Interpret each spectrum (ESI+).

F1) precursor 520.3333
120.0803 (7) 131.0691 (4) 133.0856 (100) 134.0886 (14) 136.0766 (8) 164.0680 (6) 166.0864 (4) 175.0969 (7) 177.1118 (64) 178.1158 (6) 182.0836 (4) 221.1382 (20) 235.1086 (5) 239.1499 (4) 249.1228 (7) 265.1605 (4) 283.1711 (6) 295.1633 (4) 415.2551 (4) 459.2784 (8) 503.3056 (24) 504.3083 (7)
[M+NH4]+ of C22H46O12, probably undecaethylene glycol, OCCOCCOCCOCCOCCOCCOCCOCCOCCOCCOCCO. This scan alone may not settle the call. Eluted at 3.8 min.
Chance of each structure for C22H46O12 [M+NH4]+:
undecaethylene glycol, OCCOCCOCCOCCOCCOCCOCCOCCOCCOCCOCCO, p=79%
CCOC(O)COCCOCCOCCOCCOCCOCCOCCOCCOCCO, p=3%
other, p=18%

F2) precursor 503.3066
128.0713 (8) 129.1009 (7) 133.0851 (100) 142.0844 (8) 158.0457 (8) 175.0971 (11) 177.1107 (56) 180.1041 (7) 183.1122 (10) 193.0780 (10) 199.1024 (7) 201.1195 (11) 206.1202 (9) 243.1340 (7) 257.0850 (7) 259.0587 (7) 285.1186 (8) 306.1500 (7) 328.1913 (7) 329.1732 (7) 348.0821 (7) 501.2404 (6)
[M+H]+ of C22H46O12, probably undecaethylene glycol, OCCOCCOCCOCCOCCOCCOCCOCCOCCOCCOCCO. This scan alone may not settle the call. Eluted at 3.8 min.
Chance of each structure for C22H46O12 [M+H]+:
undecaethylene glycol, OCCOCCOCCOCCOCCOCCOCCOCCOCCOCCOCCO, p=76%
other, p=24%

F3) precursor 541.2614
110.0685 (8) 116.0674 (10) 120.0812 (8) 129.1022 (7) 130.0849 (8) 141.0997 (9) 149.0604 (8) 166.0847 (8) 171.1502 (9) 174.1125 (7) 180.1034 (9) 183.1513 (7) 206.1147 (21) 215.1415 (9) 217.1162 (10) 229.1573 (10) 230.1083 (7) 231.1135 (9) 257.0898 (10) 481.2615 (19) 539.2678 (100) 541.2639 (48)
Ion formula probably C22H46KO12+. This ion alone may not settle the call. Eluted at 3.8 min.

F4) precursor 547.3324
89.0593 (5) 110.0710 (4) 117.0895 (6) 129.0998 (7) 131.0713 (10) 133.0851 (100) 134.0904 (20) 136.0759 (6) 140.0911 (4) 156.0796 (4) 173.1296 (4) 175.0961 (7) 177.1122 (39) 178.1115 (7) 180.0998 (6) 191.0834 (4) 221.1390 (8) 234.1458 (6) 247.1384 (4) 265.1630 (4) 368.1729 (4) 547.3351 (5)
[M+H]+ of C24H50O13, probably dodecaethylene glycol, OCCOCCOCCOCCOCCOCCOCCOCCOCCOCCOCCOCCO. Eluted at 3.9 min.
Chance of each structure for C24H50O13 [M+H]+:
dodecaethylene glycol, OCCOCCOCCOCCOCCOCCOCCOCCOCCOCCOCCOCCO, p=82%
OCCOCCOCCOCCOCCOCCCCOCCOCCOCCOCCOCCOO, p=4%
other, p=14%

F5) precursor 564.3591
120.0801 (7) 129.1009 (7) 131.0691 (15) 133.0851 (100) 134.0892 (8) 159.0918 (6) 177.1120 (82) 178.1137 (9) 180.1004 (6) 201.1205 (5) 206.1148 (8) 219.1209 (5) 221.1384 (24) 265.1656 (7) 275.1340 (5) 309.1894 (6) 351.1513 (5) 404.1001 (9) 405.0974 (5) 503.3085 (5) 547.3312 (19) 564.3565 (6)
Assigned ions: 547.3312 C24H51O13+, 265.1656 C12H25O6+, 221.1384 C10H21O5+, 177.1120 C8H17O4+, 133.0851 C6H13O3+, 131.0691 C6H11O3+. [M+NH4]+ of C24H50O13, probably dodecaethylene glycol, OCCOCCOCCOCCOCCOCCOCCOCCOCCOCCOCCOCCO. Eluted at 3.9 min.
Chance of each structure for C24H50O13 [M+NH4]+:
dodecaethylene glycol, OCCOCCOCCOCCOCCOCCOCCOCCOCCOCCOCCOCCO, p=79%
other, p=21%

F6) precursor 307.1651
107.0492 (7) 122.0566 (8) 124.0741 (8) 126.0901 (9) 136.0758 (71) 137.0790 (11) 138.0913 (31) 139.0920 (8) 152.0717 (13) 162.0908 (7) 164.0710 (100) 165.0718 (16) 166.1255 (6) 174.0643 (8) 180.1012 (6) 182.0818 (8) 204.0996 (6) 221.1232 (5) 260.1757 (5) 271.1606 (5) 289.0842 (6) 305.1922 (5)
The ion is C16H23N2O4+. This scan alone may not settle the call. Eluted at 4.0 min.

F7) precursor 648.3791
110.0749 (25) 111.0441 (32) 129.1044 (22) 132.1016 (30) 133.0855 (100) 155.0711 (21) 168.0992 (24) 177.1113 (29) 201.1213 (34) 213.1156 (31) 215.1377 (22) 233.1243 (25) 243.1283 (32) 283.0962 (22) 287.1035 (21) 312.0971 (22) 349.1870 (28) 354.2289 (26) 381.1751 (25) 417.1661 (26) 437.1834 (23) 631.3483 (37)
Ion formula probably C28H58NO15+. This scan alone may not settle the call. Eluted at 4.1 min.

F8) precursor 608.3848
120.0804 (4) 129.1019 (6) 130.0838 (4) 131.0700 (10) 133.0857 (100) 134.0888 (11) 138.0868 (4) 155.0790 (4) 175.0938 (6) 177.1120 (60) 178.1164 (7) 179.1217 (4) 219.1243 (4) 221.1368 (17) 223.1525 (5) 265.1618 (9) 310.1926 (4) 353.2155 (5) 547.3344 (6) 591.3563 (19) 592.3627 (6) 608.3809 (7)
Assigned ions: 591.3563 C26H55O14+, 221.1368 C10H21O5+, 177.1120 C8H17O4+, 133.0857 C6H13O3+. [M+NH4]+ of C26H54O14, probably HO-PEG13-OH, OCCOCCOCCOCCOCCOCCOCCOCCOCCOCCOCCOCCOCCO. Eluted at 4.1 min.
Chance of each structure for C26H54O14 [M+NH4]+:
HO-PEG13-OH, OCCOCCOCCOCCOCCOCCOCCOCCOCCOCCOCCOCCOCCO, p=71%
other, p=29%

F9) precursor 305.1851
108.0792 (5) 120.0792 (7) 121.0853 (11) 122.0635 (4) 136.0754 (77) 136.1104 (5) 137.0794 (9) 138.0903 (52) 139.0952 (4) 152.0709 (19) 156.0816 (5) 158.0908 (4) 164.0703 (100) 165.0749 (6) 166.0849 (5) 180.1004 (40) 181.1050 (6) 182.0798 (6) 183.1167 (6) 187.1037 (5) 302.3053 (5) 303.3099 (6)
Ion C17H25N2O3+, likely [M+H]+ of C17H24N2O3; structure open. This scan alone may not settle the call. Eluted at 4.1 min.

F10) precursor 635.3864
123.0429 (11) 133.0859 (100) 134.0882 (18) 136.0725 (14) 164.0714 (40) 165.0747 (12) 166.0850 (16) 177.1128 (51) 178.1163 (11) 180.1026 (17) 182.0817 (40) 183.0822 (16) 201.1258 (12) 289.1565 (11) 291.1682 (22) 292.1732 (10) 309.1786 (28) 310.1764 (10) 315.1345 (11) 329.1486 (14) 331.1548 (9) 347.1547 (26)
Main product ions: 347.1547 C12H27O11+, 177.1128 C8H17O4+, 133.0859 C6H13O3+. [M+H]+ of C28H58O15, probably HO-PEG14-OH, OCCOCCOCCOCCOCCOCCOCCOCCOCCOCCOCCOCCOCCOCCO. Eluted at 4.2 min.
Chance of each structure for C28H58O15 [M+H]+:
HO-PEG14-OH, OCCOCCOCCOCCOCCOCCOCCOCCOCCOCCOCCOCCOCCOCCO, p=82%
other, p=18%

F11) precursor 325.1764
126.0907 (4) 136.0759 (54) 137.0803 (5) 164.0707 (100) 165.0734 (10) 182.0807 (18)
Ion formula probably C16H25N2O5+. This ion alone may not settle the call. Eluted at 4.2 min.

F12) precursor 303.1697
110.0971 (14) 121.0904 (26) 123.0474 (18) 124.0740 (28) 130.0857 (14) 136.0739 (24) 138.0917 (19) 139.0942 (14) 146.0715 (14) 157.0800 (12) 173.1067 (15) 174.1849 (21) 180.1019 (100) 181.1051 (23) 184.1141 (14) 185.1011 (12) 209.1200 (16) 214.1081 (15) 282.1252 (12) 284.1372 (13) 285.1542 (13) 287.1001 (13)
Ion formula probably C17H23N2O3+. This scan alone may not settle the call. Eluted at 4.2 min.

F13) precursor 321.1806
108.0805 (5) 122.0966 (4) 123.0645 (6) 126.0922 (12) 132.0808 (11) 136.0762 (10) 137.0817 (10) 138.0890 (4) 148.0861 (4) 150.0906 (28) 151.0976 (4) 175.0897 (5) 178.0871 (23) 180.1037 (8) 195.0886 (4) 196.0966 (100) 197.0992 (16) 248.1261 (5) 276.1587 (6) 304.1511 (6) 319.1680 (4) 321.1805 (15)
Ion formula probably C17H25N2O4+. This ion alone may not settle the call. Eluted at 4.3 min.

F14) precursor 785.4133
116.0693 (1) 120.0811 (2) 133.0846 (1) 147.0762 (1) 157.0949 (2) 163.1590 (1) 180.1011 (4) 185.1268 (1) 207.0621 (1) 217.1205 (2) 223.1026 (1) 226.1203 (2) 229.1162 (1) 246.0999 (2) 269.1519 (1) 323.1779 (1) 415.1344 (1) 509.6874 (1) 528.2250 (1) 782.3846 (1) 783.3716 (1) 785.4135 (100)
Small ions: 120.0811 C8H10N+, 116.0693 C5H10NO2+. Commonly read as 120.0811 (phenylalanine immonium), though other structures fit. Eluted at 4.4 min.

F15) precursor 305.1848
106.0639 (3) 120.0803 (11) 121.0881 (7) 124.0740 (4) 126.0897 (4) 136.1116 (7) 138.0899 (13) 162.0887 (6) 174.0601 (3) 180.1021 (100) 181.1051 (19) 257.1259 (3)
Ion formula probably C17H25N2O3+. This scan alone may not settle the call. Eluted at 4.4 min.

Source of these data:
The study covers: Homo sapiens, Rattus norvegicus
Mass spectrometer: maXis
Preparation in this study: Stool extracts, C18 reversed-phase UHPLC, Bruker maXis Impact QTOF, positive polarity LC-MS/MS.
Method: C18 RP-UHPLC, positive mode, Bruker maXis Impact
Material: stool
Data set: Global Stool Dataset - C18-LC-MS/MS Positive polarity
Tags: Stool
